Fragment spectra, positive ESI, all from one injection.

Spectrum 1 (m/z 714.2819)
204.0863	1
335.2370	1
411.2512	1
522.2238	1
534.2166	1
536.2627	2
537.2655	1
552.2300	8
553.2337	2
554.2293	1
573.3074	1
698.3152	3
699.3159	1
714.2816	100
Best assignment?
Losses from the precursor: C6H10O5 to 552.2300, C6H12O6 to 534.2166. Eluted at 272 s.

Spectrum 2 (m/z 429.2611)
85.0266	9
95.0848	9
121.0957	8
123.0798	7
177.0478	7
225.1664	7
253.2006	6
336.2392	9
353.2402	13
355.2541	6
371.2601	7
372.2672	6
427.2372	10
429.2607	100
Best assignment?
Best ion formula, uncertain: C24H38NaO5+. Eluted at 317 s.

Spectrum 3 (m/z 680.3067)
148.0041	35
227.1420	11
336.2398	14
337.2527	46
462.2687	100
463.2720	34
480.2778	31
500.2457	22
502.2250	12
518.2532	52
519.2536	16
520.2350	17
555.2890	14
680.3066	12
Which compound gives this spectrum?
Ion C32H51NNaO11S+, likely [M+Na]+ of C32H51NO11S; structure open. This ion alone may not settle the call. Eluted at 280 s.
Peak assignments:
- 148.0041 C2H7NNaO3S+
- 227.1420 C16H19O+
- 518.2532 C26H41NNaO6S+
- 680.3066 precursor

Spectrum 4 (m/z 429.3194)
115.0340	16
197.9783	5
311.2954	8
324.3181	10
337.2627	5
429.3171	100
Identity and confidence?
Best ion formula, uncertain: C22H46NaO6+. This scan alone may not settle the call. Eluted at 442 s.

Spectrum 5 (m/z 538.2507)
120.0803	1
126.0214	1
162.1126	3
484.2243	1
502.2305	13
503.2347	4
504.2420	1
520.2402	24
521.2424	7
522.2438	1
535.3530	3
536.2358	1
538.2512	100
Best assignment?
Best ion formula, uncertain: C30H34F2N3O4+. This scan alone may not settle the call. Eluted at 324 s.
Candidates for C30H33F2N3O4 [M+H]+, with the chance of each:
- CC(C)(O)c1ccc(CN2CCC(c3ccc4ncc(C5CCC(=O)NC5=O)cc4c3F)C(C)(O)C2)cc1F 0.14
- Cc1cccc(C(F)F)c1Oc1ccc(C(C)(C)O)cc1-c1cn(C)c(=O)c2[nH]c(C(=O)NC(C)(C)C)cc12 0.04
- not listed 0.82
Peak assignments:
- 120.0803 C8H10N+
- 162.1126 C7H16NO3+
- 502.2305 C30H30F2N3O2+
- 520.2402 C30H32F2N3O3+
- 538.2512 precursor

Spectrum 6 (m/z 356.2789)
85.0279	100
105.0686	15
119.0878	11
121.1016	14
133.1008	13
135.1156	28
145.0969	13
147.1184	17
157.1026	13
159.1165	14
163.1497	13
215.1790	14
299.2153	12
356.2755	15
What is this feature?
The ion is C20H38NO4+. Eluted at 352 s.

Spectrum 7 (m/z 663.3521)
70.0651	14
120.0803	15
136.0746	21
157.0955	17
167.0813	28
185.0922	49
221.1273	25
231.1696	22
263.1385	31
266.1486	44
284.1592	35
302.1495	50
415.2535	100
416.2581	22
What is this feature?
[M+H]+ of C35H46N6O7; a weak lead is Tynorphin, CC(C)C(N)C(=O)NC(C(=O)NC(Cc1ccc(O)cc1)C(=O)N1CCCC1C(=O)NC(Cc1c[nH]c2ccccc12)C(=O)O)C(C)C or something close to it. Likely class: Polypeptides. This scan alone may not settle the call. Eluted at 248 s.
Candidates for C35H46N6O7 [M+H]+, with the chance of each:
- Tynorphin, CC(C)C(N)C(=O)NC(C(=O)NC(Cc1ccc(O)cc1)C(=O)N1CCCC1C(=O)NC(Cc1c[nH]c2ccccc12)C(=O)O)C(C)C 0.70
- not listed 0.30
Peak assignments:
- 70.0651 C4H8N+
- 120.0803 C8H10N+
- 167.0813 C8H11N2O2+
- 185.0922 C8H13N2O3+
- 221.1273 C12H17N2O2+
- 231.1696 C11H23N2O3+
- 263.1385 C14H19N2O3+
- 266.1486 C13H20N3O3+
- 284.1592 C13H22N3O4+
- 302.1495 C16H20N3O3+
- 415.2535 C19H35N4O6+

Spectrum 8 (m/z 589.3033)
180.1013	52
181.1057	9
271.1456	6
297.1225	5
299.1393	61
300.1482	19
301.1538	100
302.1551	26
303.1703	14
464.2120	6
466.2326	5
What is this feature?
Ion C33H41N4O6+, likely [M+H]+ of C33H40N4O6; structure open. Likely class: Tetrapyrroles and derivatives. Eluted at 417 s.
Candidates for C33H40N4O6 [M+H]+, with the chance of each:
- C=CC1=C(C)C(Cc2[nH]c(Cc3[nH]c(CC4NC(=O)C(C)=C4C=C)c(C)c3CCC(=O)O)c(CCC(=O)O)c2C)NC1=O 0.30
- C=CC1=C(C)C(Cc2[nH]c(Cc3[nH]c(CC4NC(=O)C(C=C)=C4C)c(C)c3CCC(=O)O)c(CCC(=O)O)c2C)NC1=O (in silico) 0.03
- not listed 0.67
Peak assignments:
- 180.1013 C10H14NO2+
- 297.1225 C17H17N2O3+
- 299.1393 C17H19N2O3+
- 300.1482 C20H18N3+
- 301.1538 C17H21N2O3+
- 303.1703 C17H23N2O3+
- 466.2326 C26H32N3O5+

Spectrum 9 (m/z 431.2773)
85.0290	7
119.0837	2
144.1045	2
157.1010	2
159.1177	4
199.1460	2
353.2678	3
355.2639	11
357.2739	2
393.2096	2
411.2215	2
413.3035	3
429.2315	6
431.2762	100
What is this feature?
[M+Na]+ of C24H40O5; probably cholic acid, CC(CCC(=O)O)C1CCC2C3C(O)CC4CC(O)CCC4(C)C3CC(O)C12C or a near isomer. Likely class: Steroids and steroid derivatives. This scan alone may not settle the call. Eluted at 338 s.
Candidates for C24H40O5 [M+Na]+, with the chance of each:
- cholic acid, CC(CCC(=O)O)C1CCC2C3C(O)CC4CC(O)CCC4(C)C3CC(O)C12C 0.24
- 3alpha,11beta,12beta-Trihydroxy-5beta-cholan-24-oic Acid, CC(CCC(=O)O)C1CCC2C3CCC4CC(O)CCC4(C)C3C(O)C(O)C12C 0.13
- 1,3,12-Trihydroxycholan-24-oic acid, CC(CCC(=O)O)C1CCC2C3CCC4CC(O)CC(O)C4(C)C3CC(O)C12C 0.10
- Muricholic acid, CC(CCC(=O)O)C1CCC2C3C(O)C(O)C4CC(O)CCC4(C)C3CCC12C 0.06
- avicholic acid, CC(CCC(=O)O)C1C(O)CC2C3C(O)CC4CC(O)CCC4(C)C3CCC21C 0.06
- not listed 0.41
Peak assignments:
- 85.0290 C4H5O2+
- 157.1010 C12H13+
- 353.2678 C21H37O4+
- 355.2639 C24H35O2+
- 431.2762 precursor

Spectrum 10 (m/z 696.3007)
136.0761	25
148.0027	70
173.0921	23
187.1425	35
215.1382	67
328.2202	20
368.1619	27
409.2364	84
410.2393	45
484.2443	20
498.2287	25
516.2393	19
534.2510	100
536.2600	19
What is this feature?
Best ion formula, uncertain: C32H51NNaO12S+. Eluted at 259 s.
Candidates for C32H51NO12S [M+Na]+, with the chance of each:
- CC(CCC(=O)NCCS(=O)(=O)O)C1CCC2C3C(O)CC4=CC(=O)CCC4(C)C3CC(OC3OC(CO)C(O)C(O)C3O)C12C (in silico) 0.14
- not listed 0.86
Peak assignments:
- 136.0761 C8H10NO+
- 409.2364 C21H38NaO4S+
- 410.2393 C18H36NO9+
- 516.2393 C26H39NNaO6S+

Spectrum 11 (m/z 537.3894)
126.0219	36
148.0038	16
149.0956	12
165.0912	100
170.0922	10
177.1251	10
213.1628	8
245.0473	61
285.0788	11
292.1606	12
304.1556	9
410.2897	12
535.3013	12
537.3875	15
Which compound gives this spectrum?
[M+H]+ of C30H52N2O6; probably Lys-CA, CC(CCC(=O)NC(CCCCN)C(=O)O)C1CCC2C3C(O)CC4CC(O)CCC4(C)C3CC(O)C12C or a near isomer. Likely class: Steroids and steroid derivatives. This scan alone may not settle the call. Eluted at 282 s.
Candidates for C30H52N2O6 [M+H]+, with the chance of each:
- Lys-CA, CC(CCC(=O)NC(CCCCN)C(=O)O)C1CCC2C3C(O)CC4CC(O)CCC4(C)C3CC(O)C12C 0.12
- not listed 0.88
Peak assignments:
- 149.0956 C10H13O+
- 165.0912 C10H13O2+
- 213.1628 C16H21+
- 410.2897 C23H40NO5+
- 537.3875 precursor

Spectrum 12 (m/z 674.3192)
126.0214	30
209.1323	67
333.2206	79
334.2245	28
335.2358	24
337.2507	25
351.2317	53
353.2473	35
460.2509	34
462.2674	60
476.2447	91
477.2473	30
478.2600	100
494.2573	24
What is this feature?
Best ion formula, uncertain: C32H52NO12S+. Eluted at 259 s.
Candidates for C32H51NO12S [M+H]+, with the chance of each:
- CC(CCC(=O)NCCS(=O)(=O)O)C1CCC2C3C(O)CC4=CC(=O)CCC4(C)C3CC(OC3OC(CO)C(O)C(O)C3O)C12C (in silico) 0.08
- CC(CCC(=O)NCCS(=O)(=O)O)C1CCC2C3C(OC4OC(CO)C(O)C(O)C4O)CC4=CC(=O)CCC4(C)C3CC(O)C12C (in silico) 0.04
- not listed 0.88
Peak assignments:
- 126.0214 C2H8NO3S+
- 209.1323 C16H17+
- 333.2206 C24H29O+
- 335.2358 C24H31O+
- 337.2507 C24H33O+
- 351.2317 C24H31O2+
- 353.2473 C24H33O2+
- 460.2509 C26H38NO4S+
- 494.2573 C26H40NO6S+

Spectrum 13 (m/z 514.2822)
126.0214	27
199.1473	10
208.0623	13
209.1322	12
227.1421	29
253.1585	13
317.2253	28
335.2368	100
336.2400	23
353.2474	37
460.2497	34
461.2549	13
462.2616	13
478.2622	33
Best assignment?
[M+H]+ of C26H43NO7S; best candidate, uncertain: 7-oxo-taurodeoxycholate, CC(CCC(=O)NCCS(=O)(=O)O)C1CCC2C3C(=O)CC4CC(O)CCC4(C)C3CC(O)C12C. Likely class: Steroids and steroid derivatives. Eluted at 272 s.
Candidates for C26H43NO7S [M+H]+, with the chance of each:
- 7-oxo-taurodeoxycholate, CC(CCC(=O)NCCS(=O)(=O)O)C1CCC2C3C(=O)CC4CC(O)CCC4(C)C3CC(O)C12C 0.70
- not listed 0.30
Peak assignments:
- 126.0214 C2H8NO3S+
- 199.1473 C15H19+
- 209.1322 C16H17+
- 227.1421 C16H19O+
- 253.1585 C18H21O+
- 317.2253 C24H29+
- 335.2368 C24H31O+
- 353.2474 C24H33O2+
- 460.2497 C26H38NO4S+
- 478.2622 C26H40NO5S+

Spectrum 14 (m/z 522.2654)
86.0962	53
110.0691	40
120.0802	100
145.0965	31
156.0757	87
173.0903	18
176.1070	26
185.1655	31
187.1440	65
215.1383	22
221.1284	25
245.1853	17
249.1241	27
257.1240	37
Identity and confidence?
Low-mass fragments fit 145.0965 C6H13N2O2+, 120.0802 C8H10N+, 86.0962 C5H12N+. Eluted at 249 s.

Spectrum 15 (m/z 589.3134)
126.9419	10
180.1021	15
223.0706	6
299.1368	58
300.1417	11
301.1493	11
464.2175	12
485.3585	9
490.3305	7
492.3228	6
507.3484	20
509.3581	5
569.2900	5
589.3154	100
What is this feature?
Best ion formula, uncertain: C34H46NaO7+. This ion alone may not settle the call. Some main peaks are unassigned, so the spectrum may be mixed. Eluted at 413 s.

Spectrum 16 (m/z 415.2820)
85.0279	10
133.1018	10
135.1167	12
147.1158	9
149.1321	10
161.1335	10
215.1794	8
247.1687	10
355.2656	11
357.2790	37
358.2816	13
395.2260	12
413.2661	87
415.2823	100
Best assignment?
The ion is C24H40NaO4+. Eluted at 380 s.

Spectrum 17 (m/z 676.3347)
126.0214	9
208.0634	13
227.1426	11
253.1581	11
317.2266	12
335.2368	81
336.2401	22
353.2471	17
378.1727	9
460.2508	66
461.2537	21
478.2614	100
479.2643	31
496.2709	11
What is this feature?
Ion C32H54NO12S+, likely [M+H]+ of C32H53NO12S; structure open. Likely class: Steroids and steroid derivatives. Eluted at 271 s.
Peak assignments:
- 126.0214 C2H8NO3S+
- 208.0634 C7H14NO4S+
- 227.1426 C16H19O+
- 253.1581 C18H21O+
- 317.2266 C24H29+
- 335.2368 C24H31O+
- 353.2471 C24H33O2+
- 378.1727 C20H28NO4S+
- 478.2614 C26H40NO5S+
- 496.2709 C26H42NO6S+

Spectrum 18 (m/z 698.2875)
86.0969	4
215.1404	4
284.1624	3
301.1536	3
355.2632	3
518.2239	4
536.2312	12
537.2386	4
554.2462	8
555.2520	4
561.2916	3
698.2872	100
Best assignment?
Losses from the precursor: C6H12O6 to 518.2239. Low-mass fragments fit 86.0969 C5H12N+. Eluted at 296 s.

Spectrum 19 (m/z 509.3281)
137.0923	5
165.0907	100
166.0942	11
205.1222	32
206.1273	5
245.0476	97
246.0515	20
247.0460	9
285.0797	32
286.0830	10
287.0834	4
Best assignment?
Ion C29H49O5S+, likely [M+H]+ of C29H48O5S; structure open. Eluted at 412 s.
Candidates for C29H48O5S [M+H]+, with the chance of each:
- Cc1c(C)c2c(c(C)c1OS(=O)(=O)O)CCC(C)(C=CCC(C)CCCC(C)CCCC(C)C)O2 (in silico) 0.10
- not listed 0.90
Peak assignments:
- 165.0907 C10H13O2+
- 205.1222 C13H17O2+
- 245.0476 C10H13O5S+
- 285.0797 C13H17O5S+

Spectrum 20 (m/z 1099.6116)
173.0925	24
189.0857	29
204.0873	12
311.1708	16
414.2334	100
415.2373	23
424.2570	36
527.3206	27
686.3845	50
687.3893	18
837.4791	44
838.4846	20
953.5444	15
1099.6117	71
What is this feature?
Unassigned. Eluted at 252 s.

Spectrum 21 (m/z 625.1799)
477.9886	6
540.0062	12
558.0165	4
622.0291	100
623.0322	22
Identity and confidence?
The ion is C28H33O16+. Some main peaks are unassigned, so the spectrum may be mixed. Eluted at 450 s.

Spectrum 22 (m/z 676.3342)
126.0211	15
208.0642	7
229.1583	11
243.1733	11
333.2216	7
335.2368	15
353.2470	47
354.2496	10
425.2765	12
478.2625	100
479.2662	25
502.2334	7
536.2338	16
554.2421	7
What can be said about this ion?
Ion C32H54NO12S+, likely [M+H]+ of C32H53NO12S; structure open. Likely class: Steroids and steroid derivatives. Eluted at 266 s.
Candidates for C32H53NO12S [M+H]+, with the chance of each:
- CC(CCC(=O)NCCS(=O)(=O)O)C1CCC2C3C(O)CC4CC(=O)CCC4(C)C3CC(OC3OC(CO)C(O)C(O)C3O)C12C (in silico) 0.07
- CC(CCC(=O)NCCS(=O)(=O)O)C1CCC2C3C(OC4OC(CO)C(O)C(O)C4O)CC4CC(=O)CCC4(C)C3CC(O)C12C (in silico) 0.03
- not listed 0.90
Peak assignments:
- 126.0211 C2H8NO3S+
- 208.0642 C7H14NO4S+
- 229.1583 C16H21O+
- 243.1733 C17H23O+
- 333.2216 C24H29O+
- 335.2368 C24H31O+
- 353.2470 C24H33O2+
- 425.2765 C23H39NO6+•
- 502.2334 C20H40NO11S+

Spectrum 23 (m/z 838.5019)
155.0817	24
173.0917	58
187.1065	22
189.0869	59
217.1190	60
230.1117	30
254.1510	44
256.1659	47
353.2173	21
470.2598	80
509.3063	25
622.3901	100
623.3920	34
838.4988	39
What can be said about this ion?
Low-mass fragments fit 173.0917 C7H13N2O3+. Eluted at 243 s.

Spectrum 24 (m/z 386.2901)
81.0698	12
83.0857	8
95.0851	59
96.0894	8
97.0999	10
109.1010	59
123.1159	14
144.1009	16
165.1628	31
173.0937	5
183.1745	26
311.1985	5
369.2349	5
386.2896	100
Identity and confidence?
Ion C21H40NO5+, likely [M+H]+ of C21H39NO5; structure open. Eluted at 339 s.
Peak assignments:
- 81.0698 C6H9+
- 83.0857 C6H11+
- 95.0851 C7H11+
- 109.1010 C8H13+
- 123.1159 C9H15+
- 144.1009 C7H14NO2+
- 165.1628 C12H21+
- 183.1745 C12H23O+
- 386.2896 precursor

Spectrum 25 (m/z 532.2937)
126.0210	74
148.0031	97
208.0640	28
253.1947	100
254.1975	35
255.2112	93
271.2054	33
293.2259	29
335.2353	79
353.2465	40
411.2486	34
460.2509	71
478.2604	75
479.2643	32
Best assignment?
Best ion formula, uncertain: C26H46NO8S+. Eluted at 275 s.
Peak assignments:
- 126.0210 C2H8NO3S+
- 208.0640 C7H14NO4S+
- 253.1947 C19H25+
- 255.2112 C19H27+
- 271.2054 C19H27O+
- 335.2353 C24H31O+
- 353.2465 C24H33O2+
- 460.2509 C26H38NO4S+
- 478.2604 C26H40NO5S+

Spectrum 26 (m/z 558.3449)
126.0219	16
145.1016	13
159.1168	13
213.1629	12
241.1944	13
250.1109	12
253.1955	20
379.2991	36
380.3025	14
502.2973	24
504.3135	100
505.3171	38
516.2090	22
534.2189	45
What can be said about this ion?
Ion C29H52NO7S+, likely [M+H]+ of C29H51NO7S; structure open. Likely class: Steroids and steroid derivatives. Eluted at 327 s.
Candidates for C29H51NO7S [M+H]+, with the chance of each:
- CC(CCCC(C)C1CCC2C3C(O)CC4CC(O)CCC4(C)C3CC(O)C12C)C(=O)NCCS(=O)(=O)O 0.44
- not listed 0.56
Peak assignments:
- 126.0219 C2H8NO3S+
- 145.1016 C11H13+
- 159.1168 C12H15+
- 213.1629 C16H21+
- 241.1944 C18H25+
- 250.1109 C10H20NO4S+
- 253.1955 C19H25+
- 379.2991 C27H39O+
- 504.3135 C29H46NO4S+

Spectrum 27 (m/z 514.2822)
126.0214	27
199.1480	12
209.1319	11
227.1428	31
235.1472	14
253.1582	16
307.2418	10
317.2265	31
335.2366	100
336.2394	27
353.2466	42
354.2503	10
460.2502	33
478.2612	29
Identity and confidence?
Likely 7-oxo-taurodeoxycholate, CC(CCC(=O)NCCS(=O)(=O)O)C1CCC2C3C(=O)CC4CC(O)CCC4(C)C3CC(O)C12C (C26H43NO7S, [M+H]+). Likely class: Steroids and steroid derivatives. Eluted at 273 s.
Candidates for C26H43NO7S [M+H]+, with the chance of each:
- 7-oxo-taurodeoxycholate, CC(CCC(=O)NCCS(=O)(=O)O)C1CCC2C3C(=O)CC4CC(O)CCC4(C)C3CC(O)C12C 0.70
- not listed 0.30
Peak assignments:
- 126.0214 C2H8NO3S+
- 199.1480 C15H19+
- 209.1319 C16H17+
- 227.1428 C16H19O+
- 235.1472 C18H19+
- 253.1582 C18H21O+
- 307.2418 C23H31+
- 317.2265 C24H29+
- 335.2366 C24H31O+
- 353.2466 C24H33O2+
- 460.2502 C26H38NO4S+
- 478.2612 C26H40NO5S+

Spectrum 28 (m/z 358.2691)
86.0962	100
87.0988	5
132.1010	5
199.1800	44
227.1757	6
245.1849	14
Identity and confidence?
Ion C18H36N3O4+, likely [M+H]+ of C18H35N3O4; structure open. Eluted at 239 s.
Candidates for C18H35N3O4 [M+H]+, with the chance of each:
- Leu-leu-leu, CC(C)CC(N)C(=O)NC(CC(C)C)C(=O)NC(CC(C)C)C(=O)O 0.15
- Ile-Ile-Ile, CCC(C)C(N)C(=O)NC(C(=O)NC(C(=O)O)C(C)CC)C(C)CC 0.04
- not listed 0.81
Peak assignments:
- 86.0962 C5H12N+
- 132.1010 C6H14NO2+
- 199.1800 C11H23N2O+
- 227.1757 C12H23N2O2+
- 245.1849 C12H25N2O3+

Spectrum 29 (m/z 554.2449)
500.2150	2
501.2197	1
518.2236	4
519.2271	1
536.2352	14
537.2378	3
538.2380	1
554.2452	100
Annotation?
Losses from the precursor: H2O to 536.2352, 2 H2O to 518.2236. Eluted at 291 s.

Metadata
Source: Acinonyx jubatus
Acquired on: maXis
Sample metadata: method: C18 positive ESI maXis; material: feces; treatment: diet change to new meat diet; time: Pre-transition; health: healthy
Study: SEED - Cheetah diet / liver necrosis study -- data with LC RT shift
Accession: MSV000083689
